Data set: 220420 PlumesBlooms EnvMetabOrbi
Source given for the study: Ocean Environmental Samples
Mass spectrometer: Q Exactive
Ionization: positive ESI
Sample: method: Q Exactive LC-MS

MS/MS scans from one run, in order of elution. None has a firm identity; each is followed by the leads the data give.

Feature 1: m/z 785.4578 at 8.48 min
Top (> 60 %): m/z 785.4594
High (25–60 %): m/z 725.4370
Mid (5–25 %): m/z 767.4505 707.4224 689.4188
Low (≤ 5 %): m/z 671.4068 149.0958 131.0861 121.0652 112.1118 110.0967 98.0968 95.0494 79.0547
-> Neutral losses: C2H4O2 to 725.4370. Fragments with one fitting formula: 149.0958 C10H13O+, 121.0652 C8H9O+, 112.1118 C7H14N+, 110.0967 C7H12N+, 98.0968 C6H12N+, 95.0494 C6H7O+, 79.0547 C6H7+. No confident formula. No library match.

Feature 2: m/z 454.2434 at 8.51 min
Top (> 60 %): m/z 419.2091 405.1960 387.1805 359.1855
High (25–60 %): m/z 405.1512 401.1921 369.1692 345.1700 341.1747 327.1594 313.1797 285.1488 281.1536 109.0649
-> C23H36NO8+; most likely C23H32O8 as [M+NH4]+. No structure assigned.
Peaks:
  109.0649: C7H9O+
  313.1797: C20H25O3+
  327.1594: C20H23O4+
  341.1747: C21H25O4+
  345.1700: C20H25O5+
  359.1855: C21H27O5+ (C2H9NO3 lost)
  369.1692: C22H25O5+ (CH11NO3 lost)
  387.1805: C22H27O6+ (CH9NO2 lost)

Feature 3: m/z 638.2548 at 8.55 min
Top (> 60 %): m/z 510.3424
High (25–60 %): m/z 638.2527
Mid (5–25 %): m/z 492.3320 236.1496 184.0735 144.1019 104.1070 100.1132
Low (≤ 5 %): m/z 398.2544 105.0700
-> Fragments with one fitting formula: 144.1019 C7H14NO2+, 104.1070 C5H14NO+. No confident formula. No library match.

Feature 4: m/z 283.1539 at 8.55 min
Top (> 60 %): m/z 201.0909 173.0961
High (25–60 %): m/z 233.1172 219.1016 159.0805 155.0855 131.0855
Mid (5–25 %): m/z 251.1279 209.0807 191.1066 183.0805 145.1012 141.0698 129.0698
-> C15H23O5+; most likely C15H22O5 as [M+H]+. No structure assigned.
Peaks:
  129.0698: C10H9+
  131.0855: C10H11+
  141.0698: C11H9+
  145.1012: C11H13+
  155.0855: C12H11+
  173.0961: C12H13O+
  183.0805: C13H11O+
  191.1066: C12H15O2+ (C3H8O3 lost)
  201.0909: C13H13O2+ (C2H10O3 lost)
  209.0807: C11H13O4+ (C4H10O lost)
  219.1016: C13H15O3+ (C2H8O2 lost)
  233.1172: C14H17O3+ (CH6O2 lost)
  251.1279: C14H19O4+ (CH4O lost)

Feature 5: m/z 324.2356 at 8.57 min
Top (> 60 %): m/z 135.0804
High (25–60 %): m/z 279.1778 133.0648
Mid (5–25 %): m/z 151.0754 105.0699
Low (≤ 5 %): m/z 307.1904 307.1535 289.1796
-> Ion formula probably C19H34NOS+.
Peaks:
  105.0699: C8H9+
  133.0648: C9H9O+
  135.0804: C9H11O+
  279.1778: C17H27OS+ (C2H7N lost)

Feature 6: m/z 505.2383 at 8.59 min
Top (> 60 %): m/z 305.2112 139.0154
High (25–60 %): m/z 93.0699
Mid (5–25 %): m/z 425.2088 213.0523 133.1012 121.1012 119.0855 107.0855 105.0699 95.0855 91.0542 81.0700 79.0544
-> Fragments with one fitting formula: 133.1012 C10H13+, 121.1012 C9H13+, 119.0855 C9H11+, 107.0855 C8H11+, 105.0699 C8H9+, 95.0855 C7H11+, 93.0699 C7H9+, 91.0542 C7H7+, 81.0700 C6H9+, 79.0544 C6H7+. No confident formula. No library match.

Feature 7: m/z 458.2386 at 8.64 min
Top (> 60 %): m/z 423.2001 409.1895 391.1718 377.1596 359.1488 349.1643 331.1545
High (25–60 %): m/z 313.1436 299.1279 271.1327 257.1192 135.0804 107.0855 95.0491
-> Ion formula C22H36NO9+; adduct and structure open.
Peaks:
  95.0491: C6H7O+
  107.0855: C8H11+
  135.0804: C9H11O+
  313.1436: C19H21O4+
  331.1545: C19H23O5+
  349.1643: C19H25O6+
  359.1488: C20H23O6+ (C2H13NO3 lost)
  377.1596: C20H25O7+ (C2H11NO2 lost)

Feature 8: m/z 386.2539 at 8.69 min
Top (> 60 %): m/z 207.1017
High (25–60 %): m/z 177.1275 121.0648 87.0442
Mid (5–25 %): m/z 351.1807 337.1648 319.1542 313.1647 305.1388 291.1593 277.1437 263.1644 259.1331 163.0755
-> Likely Cc1cc(CCC(=O)OCCOCCOCCO)cc(C(C)(C)C)c1O (C20H32O6, [M+NH4]+).
Possible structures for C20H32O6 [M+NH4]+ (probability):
  Cc1cc(CCC(=O)OCCOCCOCCO)cc(C(C)(C)C)c1O (0.74)
  other (0.26)
Peaks:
  87.0442: C4H7O2+
  121.0648: C8H9O+
  163.0755: C10H11O2+
  177.1275: C12H17O+ (piece *Cc1cc(C)c(O)c(C(C)(C)C)c1)
  207.1017: C12H15O3+
  291.1593: C17H23O4+ (C3H13NO2 lost)
  313.1647: C16H25O6+ (piece *c1cc(CCC(=O)OCCOCCOCCO)cc(C)c1O)

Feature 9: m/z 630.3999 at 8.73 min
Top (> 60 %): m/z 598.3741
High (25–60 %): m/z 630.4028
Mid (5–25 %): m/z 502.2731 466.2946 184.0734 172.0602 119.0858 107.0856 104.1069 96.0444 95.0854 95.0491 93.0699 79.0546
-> Ion formula probably C36H56NO8+.
Peaks:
  79.0546: C6H7+
  93.0699: C7H9+
  95.0491: C6H7O+
  95.0854: C7H11+
  96.0444: C5H6NO+
  104.1069: C5H14NO+
  107.0856: C8H11+
  119.0858: C9H11+
  172.0602: C7H10NO4+
  184.0734: C9H12O4+•
  466.2946: C29H40NO4+
  598.3741: C35H52NO7+ (CH4O lost)
  630.4028: C36H56NO8+ (precursor)

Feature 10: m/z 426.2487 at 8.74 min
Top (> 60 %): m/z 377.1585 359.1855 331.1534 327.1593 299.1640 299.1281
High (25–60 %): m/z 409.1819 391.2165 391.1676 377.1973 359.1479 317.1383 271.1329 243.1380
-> C22H36NO7+; most likely C22H32O7 as [M+NH4]+. No structure assigned.
Peaks:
  299.1640: C19H23O3+
  327.1593: C20H23O4+ (C2H13NO3 lost)
  331.1534: C19H23O5+ (C3H13NO2 lost)
  359.1855: C21H27O5+ (CH9NO2 lost)

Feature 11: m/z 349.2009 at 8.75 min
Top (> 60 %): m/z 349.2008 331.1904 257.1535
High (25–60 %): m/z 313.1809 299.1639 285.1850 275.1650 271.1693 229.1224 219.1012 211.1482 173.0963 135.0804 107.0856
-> C20H29O5+; most likely C20H28O5 as [M+H]+. No structure assigned.
Peaks:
  107.0856: C8H11+
  135.0804: C9H11O+
  173.0963: C12H13O+
  211.1482: C16H19+
  219.1012: C13H15O3+
  229.1224: C15H17O2+
  257.1535: C17H21O2+ (C3H8O3 lost)
  271.1693: C18H23O2+ (C2H6O3 lost)
  275.1650: C17H23O3+ (C3H6O2 lost)
  285.1850: C19H25O2+ (CH2O2 + H2O lost)
  299.1639: C19H23O3+ (CH6O2 lost)
  331.1904: C20H27O4+ (H2O lost)
  349.2008: C20H29O5+ (precursor)

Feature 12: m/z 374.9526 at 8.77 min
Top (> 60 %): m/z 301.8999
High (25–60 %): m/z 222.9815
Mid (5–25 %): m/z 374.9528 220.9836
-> Ranked ion formulas (unconfirmed): C16H9BrClN2O2+, score 0.80. If right, neutral C16H8BrClN2O2, [M+H]+. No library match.

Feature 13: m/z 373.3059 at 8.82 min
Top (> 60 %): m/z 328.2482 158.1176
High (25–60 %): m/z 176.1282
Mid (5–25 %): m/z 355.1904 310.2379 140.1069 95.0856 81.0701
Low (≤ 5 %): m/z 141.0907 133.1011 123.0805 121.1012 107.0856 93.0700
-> Ion formula probably C20H41N2O4+.
Peaks:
  81.0701: C6H9+
  93.0700: C7H9+
  95.0856: C7H11+
  107.0856: C8H11+
  121.1012: C9H13+
  123.0805: C8H11O+
  133.1011: C10H13+
  140.1069: C8H14NO+
  141.0907: C8H13O2+
  158.1176: C8H16NO2+
  176.1282: C8H18NO3+
  310.2379: C18H32NO3+ (C2H9NO lost)
  328.2482: C18H34NO4+ (C2H7N lost)

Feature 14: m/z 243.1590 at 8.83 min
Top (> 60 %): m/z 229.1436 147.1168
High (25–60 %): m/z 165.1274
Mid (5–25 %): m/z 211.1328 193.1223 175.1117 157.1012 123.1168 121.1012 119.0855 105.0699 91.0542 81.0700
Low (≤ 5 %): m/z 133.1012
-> A weak lead: FA 12:2;O2 methyl ester, C13H22O4, [M+H]+.
Peaks:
  81.0700: C6H9+
  91.0542: C7H7+
  105.0699: C8H9+
  119.0855: C9H11+
  121.1012: C9H13+
  123.1168: C9H15+
  133.1012: C10H13+
  147.1168: C11H15+ (C2H8O4 lost)
  157.1012: C12H13+ (CH10O4 lost)
  165.1274: C11H17O+ (C2H6O3 lost)
  175.1117: C12H15O+ (CH8O3 lost)
  193.1223: C12H17O2+ (CH6O2 lost)
  211.1328: C12H19O3+ (CH4O lost)
  229.1436: C12H21O4+ (CH2 lost)

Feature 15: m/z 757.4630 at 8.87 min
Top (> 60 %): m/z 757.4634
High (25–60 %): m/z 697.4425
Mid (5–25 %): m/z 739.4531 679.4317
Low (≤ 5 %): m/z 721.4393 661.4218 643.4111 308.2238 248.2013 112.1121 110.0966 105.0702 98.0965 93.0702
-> C42H65N2O10+; most likely C42H64N2O10 as [M+H]+. No structure assigned.
Possible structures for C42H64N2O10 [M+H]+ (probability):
  CNCCNCC1(O)C2OC(=O)C=C2C2C(CC3(O)C2(C)CCC2C3(O)CC3CC(C(C)C4CCCC4)CCC4C(O)CCC2(C=O)C34OC(C)=O)C1O (in silico) (0.05)
  CNCCNCC1(O)C2OC(=O)C=C2C2C(CC3(OC(C)=O)C2(C)CCC2C3(O)CC3CC(C(C)C4CCCC4)CCC4C(O)CCC2(C=O)C34O)C1O (in silico) (0.03)
  CNCCNCC1(O)C2OC(=O)C=C2C2C(CC3(O)C2(C)CCC2C3(O)CC3CC(C(C)C4CCCC4)CCC4C(OC(C)=O)CCC2(C=O)C34O)C1O (in silico) (0.03)
  other (0.89)
Peaks:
  98.0965: C6H12N+
  112.1121: C7H14N+
  248.2013: C16H26NO+
  643.4111: C40H55N2O5+
  661.4218: C40H57N2O6+ (C2H8O4 lost)
  679.4317: C40H59N2O7+ (C2H6O3 lost)
  697.4425: C40H61N2O8+ (C2H4O2 lost)
  739.4531: C42H63N2O9+ (H2O lost)
  757.4634: C42H65N2O10+ (precursor)

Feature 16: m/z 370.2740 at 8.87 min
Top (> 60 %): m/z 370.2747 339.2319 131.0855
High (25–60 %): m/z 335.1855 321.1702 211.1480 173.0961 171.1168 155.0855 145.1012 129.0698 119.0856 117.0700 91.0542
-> Ion formula probably C24H36NO2+.
Peaks:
  91.0542: C7H7+
  117.0700: C9H9+
  119.0856: C9H11+
  129.0698: C10H9+
  131.0855: C10H11+
  145.1012: C11H13+
  155.0855: C12H11+
  171.1168: C13H15+
  173.0961: C12H13O+
  211.1480: C16H19+
  339.2319: C23H31O2+ (CH5N lost)
  370.2747: C24H36NO2+ (precursor)

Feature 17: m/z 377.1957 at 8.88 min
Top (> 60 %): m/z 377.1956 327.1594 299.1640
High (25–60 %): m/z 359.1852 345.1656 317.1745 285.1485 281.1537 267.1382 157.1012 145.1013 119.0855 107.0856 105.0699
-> C21H29O6+; most likely C21H28O6 as [M+H]+. No structure assigned. Class: Prenol lipids.
Peaks:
  105.0699: C8H9+
  107.0856: C8H11+
  119.0855: C9H11+
  145.1013: C11H13+
  157.1012: C12H13+
  267.1382: C18H19O2+
  281.1537: C19H21O2+ (C2H8O4 lost)
  285.1485: C18H21O3+ (C3H8O3 lost)
  299.1640: C19H23O3+ (C2H6O3 lost)
  317.1745: C19H25O4+ (C2H4O2 lost)
  327.1594: C20H23O4+ (CH6O2 lost)
  359.1852: C21H27O5+ (H2O lost)
  377.1956: C21H29O6+ (precursor)

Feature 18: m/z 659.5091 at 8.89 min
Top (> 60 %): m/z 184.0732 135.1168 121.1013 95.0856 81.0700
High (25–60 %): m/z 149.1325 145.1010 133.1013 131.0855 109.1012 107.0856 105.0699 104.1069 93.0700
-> Fragments with one fitting formula: 149.1325 C11H17+, 145.1010 C11H13+, 135.1168 C10H15+, 133.1013 C10H13+, 131.0855 C10H11+, 121.1013 C9H13+, 109.1012 C8H13+, 107.0856 C8H11+, 105.0699 C8H9+, 104.1069 C5H14NO+, 95.0856 C7H11+, 93.0700 C7H9+, 81.0700 C6H9+. No confident formula. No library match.

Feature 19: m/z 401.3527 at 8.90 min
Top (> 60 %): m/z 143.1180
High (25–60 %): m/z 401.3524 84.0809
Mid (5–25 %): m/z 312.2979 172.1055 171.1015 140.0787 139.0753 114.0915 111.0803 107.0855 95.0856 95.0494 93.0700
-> Fragments with one fitting formula: 171.1015 C9H15O3+, 143.1180 C7H15N2O+, 139.0753 C8H11O2+, 114.0915 C6H12NO+, 111.0803 C7H11O+, 107.0855 C8H11+, 95.0856 C7H11+, 95.0494 C6H7O+, 93.0700 C7H9+, 84.0809 C5H10N+. Ranked ion formulas (unconfirmed): C26H45N2O+, score 0.48. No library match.

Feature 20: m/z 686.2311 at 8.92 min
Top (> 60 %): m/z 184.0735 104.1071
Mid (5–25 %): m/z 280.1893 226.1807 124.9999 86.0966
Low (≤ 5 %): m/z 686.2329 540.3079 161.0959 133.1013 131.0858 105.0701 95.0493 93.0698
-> Fragments with one fitting formula: 104.1071 C5H14NO+, 86.0966 C5H12N+. No confident formula. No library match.

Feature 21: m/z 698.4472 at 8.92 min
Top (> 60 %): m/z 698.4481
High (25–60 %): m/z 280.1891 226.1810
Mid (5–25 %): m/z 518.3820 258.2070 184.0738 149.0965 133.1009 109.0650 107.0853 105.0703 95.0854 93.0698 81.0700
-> Ion formula probably C37H64NO11+.
Possible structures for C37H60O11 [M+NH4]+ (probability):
  CC(=O)OC(C1CC(C)C2C(O)(O1)C(O)C1(C)C3CCC4C(C)(C)C(OC5OCC(O)C(O)C5O)CCC45CC35CCC21C)C(C)(C)O (0.13)
  CC=C1CC2CC(C(C)O)OC(=O)CC(O)CC3CCCC(CC4CCOC(C=CC(C)(C)C(O)(O2)C1OC(=O)CCCCCC)O4)O3 (0.04)
  CC=C1CC2CC(CO)OC(=O)CC(O)CC3CCCC(CC4CCOC(C=CC(C)(C)C(O)(O2)C1OC(=O)CCCCCCC)O4)O3 (0.03)
  other (0.80)
Peaks:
  81.0700: C6H9+
  93.0698: C7H9+
  95.0854: C7H11+
  105.0703: C8H9+
  107.0853: C8H11+
  109.0650: C7H9O+
  133.1009: C10H13+
  149.0965: C10H13O+
  184.0738: C9H12O4+•
  226.1810: C13H24NO2+
  258.2070: C14H28NO3+
  698.4481: C37H64NO11+ (precursor)

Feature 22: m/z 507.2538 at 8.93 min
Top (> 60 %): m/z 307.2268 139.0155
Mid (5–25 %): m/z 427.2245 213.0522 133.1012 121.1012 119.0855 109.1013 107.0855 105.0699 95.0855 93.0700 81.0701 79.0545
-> Fragments with one fitting formula: 133.1012 C10H13+, 121.1012 C9H13+, 119.0855 C9H11+, 109.1013 C8H13+, 107.0855 C8H11+, 105.0699 C8H9+, 95.0855 C7H11+, 93.0700 C7H9+, 81.0701 C6H9+, 79.0545 C6H7+. No confident formula. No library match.

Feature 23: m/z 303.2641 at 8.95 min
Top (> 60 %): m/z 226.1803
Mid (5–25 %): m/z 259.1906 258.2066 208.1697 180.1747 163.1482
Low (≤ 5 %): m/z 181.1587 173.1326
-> Ion formula probably C16H35N2O3+.
Peaks:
  163.1482: C12H19+
  208.1697: C13H22NO+ (C3H13NO2 lost)
  226.1803: C13H24NO2+ (C3H11NO lost)
  258.2066: C14H28NO3+ (C2H7N lost)

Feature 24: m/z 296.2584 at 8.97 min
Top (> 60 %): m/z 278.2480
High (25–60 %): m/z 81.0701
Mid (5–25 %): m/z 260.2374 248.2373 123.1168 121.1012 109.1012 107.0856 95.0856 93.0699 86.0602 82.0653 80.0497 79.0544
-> A weak lead: SPB 18:3;O2, C18H33NO2, [M+H]+.
Peaks:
  79.0544: C6H7+
  80.0497: C5H6N+
  81.0701: C6H9+
  82.0653: C5H8N+
  86.0602: C4H8NO+
  93.0699: C7H9+
  95.0856: C7H11+
  107.0856: C8H11+
  109.1012: C8H13+
  121.1012: C9H13+
  123.1168: C9H15+
  248.2373: C17H30N+ (CH4O2 lost)
  260.2374: C18H30N+ (2 H2O lost)
  278.2480: C18H32NO+ (H2O lost)

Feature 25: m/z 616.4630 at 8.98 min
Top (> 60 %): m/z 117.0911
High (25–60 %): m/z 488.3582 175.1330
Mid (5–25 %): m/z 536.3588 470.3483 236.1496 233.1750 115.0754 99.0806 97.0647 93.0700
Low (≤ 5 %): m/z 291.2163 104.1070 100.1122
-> Likely PPG (10), CC(O)COC(C)COC(C)COC(C)COC(C)COC(C)COC(C)COC(C)COC(C)COC(C)CO or a close isomer (C30H62O11, [M+NH4]+).
Possible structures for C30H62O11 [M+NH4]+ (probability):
  PPG (10), CC(O)COC(C)COC(C)COC(C)COC(C)COC(C)COC(C)COC(C)COC(C)COC(C)CO (0.38)
  other (0.62)
Peaks:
  93.0700: C7H9+
  97.0647: C6H9O+
  99.0806: C6H11O+
  115.0754: C6H11O2+
  117.0911: C6H13O2+
  175.1330: C9H19O3+
  233.1750: C12H25O4+
  236.1496: C10H22NO5+
  291.2163: C15H31O5+

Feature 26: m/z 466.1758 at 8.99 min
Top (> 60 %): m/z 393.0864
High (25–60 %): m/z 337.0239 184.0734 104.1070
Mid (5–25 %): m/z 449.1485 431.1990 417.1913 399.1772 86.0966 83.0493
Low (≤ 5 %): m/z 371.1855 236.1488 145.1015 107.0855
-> Neutral losses: NH3 to 449.1485. Fragments with one fitting formula: 104.1070 C5H14NO+, 86.0966 C5H12N+, 83.0493 C5H7O+. No confident formula. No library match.

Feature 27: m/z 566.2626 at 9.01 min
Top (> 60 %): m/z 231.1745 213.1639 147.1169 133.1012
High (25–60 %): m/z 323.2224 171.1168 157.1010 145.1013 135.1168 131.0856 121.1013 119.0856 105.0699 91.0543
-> A weak lead: SQMG 16:4, C25H40O11S, [M+NH4]+.
Peaks:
  91.0543: C7H7+
  105.0699: C8H9+
  119.0856: C9H11+
  121.1013: C9H13+
  131.0856: C10H11+
  133.1012: C10H13+
  135.1168: C10H15+
  145.1013: C11H13+
  147.1169: C11H15+
  157.1010: C12H13+
  171.1168: C13H15+
  213.1639: C16H21+
  231.1745: C16H23O+
  323.2224: C19H31O4+

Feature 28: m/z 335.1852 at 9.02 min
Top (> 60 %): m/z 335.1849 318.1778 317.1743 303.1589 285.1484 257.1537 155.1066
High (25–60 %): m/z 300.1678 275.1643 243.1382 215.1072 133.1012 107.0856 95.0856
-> Ion formula C19H27O5+; adduct and structure open.
Peaks:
  95.0856: C7H11+
  107.0856: C8H11+
  133.1012: C10H13+
  155.1066: C9H15O2+
  215.1072: C14H15O2+
  243.1382: C16H19O2+ (C3H8O3 lost)
  257.1537: C17H21O2+ (C2H6O3 lost)
  275.1643: C17H23O3+ (C2H4O2 lost)
  285.1484: C18H21O3+ (CH6O2 lost)
  303.1589: C18H23O4+ (CH4O lost)
  317.1743: C19H25O4+ (H2O lost)
  335.1849: C19H27O5+ (precursor)

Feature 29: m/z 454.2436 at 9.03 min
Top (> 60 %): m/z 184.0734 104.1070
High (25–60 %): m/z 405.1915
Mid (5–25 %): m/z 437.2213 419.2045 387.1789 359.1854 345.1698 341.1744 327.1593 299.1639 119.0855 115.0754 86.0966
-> Fragments with one fitting formula: 119.0855 C9H11+, 115.0754 C6H11O2+, 104.1070 C5H14NO+, 86.0966 C5H12N+. Ranked ion formulas (unconfirmed): C23H36NO8+, score 0.44. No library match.
